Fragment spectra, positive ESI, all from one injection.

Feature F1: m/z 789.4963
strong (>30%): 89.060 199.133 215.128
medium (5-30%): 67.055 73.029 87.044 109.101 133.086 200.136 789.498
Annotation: Ion C39H74NaO14+, likely [M+Na]+ of C39H74O14; structure open. Another ion of the same compound would help confirm this. Observed at 7.4 min.
Fragment ions: 67.055 = C5H7+ | 73.029 = C3H5O2+ | 87.044 = C4H7O2+ | 89.060 = C4H9O2+ | 109.101 = C8H13+ | 199.133 = C11H19O3+ | 215.128 = C11H19O4+ | 789.498 = C39H74NaO14+ precursor

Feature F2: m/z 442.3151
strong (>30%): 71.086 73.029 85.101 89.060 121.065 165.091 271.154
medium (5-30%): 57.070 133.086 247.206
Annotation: Ion C24H44NO6+, likely [M+NH4]+ of C24H40O6; structure open. Observed at 7.4 min.
Fragment ions: 57.070 = C4H9+ | 71.086 = C5H11+ | 73.029 = C3H5O2+ | 85.101 = C6H13+ | 121.065 = C8H9O+ | 165.091 = C10H13O2+ | 247.206 = C17H27O+ | 271.154 = C14H23O5+

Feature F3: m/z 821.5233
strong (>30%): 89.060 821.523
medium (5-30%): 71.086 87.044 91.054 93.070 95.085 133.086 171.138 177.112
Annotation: [M+Na]+ of C40H78O15; a weak lead is CCCCCCCC(=O)OCCOCCOCCOCCOCCOCCOCCOCCOCCOCCOCCOCCOC(=O)CCCCCCC or something close to it. Another ion of the same compound would help confirm this. Observed at 7.4 min.
Fragment ions: 71.086 = C5H11+ | 87.044 = C4H7O2+ | 89.060 = C4H9O2+ | 91.054 = C7H7+ | 93.070 = C7H9+ | 95.085 = C7H11+ | 171.138 = C10H19O2+ | 177.112 = C8H17O4+ | 821.523 = C40H78NaO15+ precursor

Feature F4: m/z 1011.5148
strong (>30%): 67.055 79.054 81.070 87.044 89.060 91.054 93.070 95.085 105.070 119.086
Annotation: Best ion formula, uncertain: C49H80NaO20+. Another ion of the same compound would help confirm this. Observed at 7.4 min.
Fragment ions: 67.055 = C5H7+ | 79.054 = C6H7+ | 81.070 = C6H9+ | 87.044 = C4H7O2+ | 89.060 = C4H9O2+ | 91.054 = C7H7+ | 93.070 = C7H9+ | 95.085 = C7H11+ | 105.070 = C8H9+ | 119.086 = C9H11+

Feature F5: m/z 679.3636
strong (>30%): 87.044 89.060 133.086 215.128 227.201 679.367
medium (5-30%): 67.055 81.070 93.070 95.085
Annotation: By mass alone: 95.085 C7H11+, 93.070 C7H9+, 89.060 C4H9O2+, 87.044 C4H7O2+, 81.070 C6H9+, 67.055 C5H7+. Commonly read as 89.060 (polyethylene glycol unit), though other structures fit. Observed at 7.4 min.

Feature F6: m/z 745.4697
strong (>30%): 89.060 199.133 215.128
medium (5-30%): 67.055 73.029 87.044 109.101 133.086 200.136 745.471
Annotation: Ion C37H70NaO13+, likely [M+Na]+ of C37H70O13; structure open. Another ion of the same compound would help confirm this. Observed at 7.4 min.
Fragment ions: 67.055 = C5H7+ | 73.029 = C3H5O2+ | 87.044 = C4H7O2+ | 89.060 = C4H9O2+ | 109.101 = C8H13+ | 199.133 = C11H19O3+ | 215.128 = C11H19O4+ | 745.471 = C37H70NaO13+ precursor

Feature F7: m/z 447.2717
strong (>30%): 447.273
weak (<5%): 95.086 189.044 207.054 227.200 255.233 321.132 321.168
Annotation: Best ion formula, uncertain: C24H40NaO6+. A better scan would help confirm this. Observed at 7.4 min.
Fragment ions: 95.086 = C7H11+ | 227.200 = C14H27O2+ | 321.132 = C15H22NaO6+ | 321.168 = C16H26NaO5+ | 447.273 = C24H40NaO6+ precursor

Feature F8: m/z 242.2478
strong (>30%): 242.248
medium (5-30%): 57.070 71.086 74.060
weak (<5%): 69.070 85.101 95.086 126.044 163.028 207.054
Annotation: Ion C15H32NO+, likely [M+H]+ of C15H31NO; structure open. Observed at 7.4 min.
Fragment ions: 57.070 = C4H9+ | 69.070 = C5H9+ | 71.086 = C5H11+ | 74.060 = C3H8NO+ | 85.101 = C6H13+ | 95.086 = C7H11+ | 242.248 = C15H32NO+ precursor

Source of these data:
Source: Homo sapiens
Instrument: Q Exactive
Study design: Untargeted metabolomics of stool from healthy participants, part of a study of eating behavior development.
Sample: clinical group: healthy; extract: ethanol-water (9:1); material: stool; method: C18 RP-UHPLC, Q Exactive, positive mode
Title: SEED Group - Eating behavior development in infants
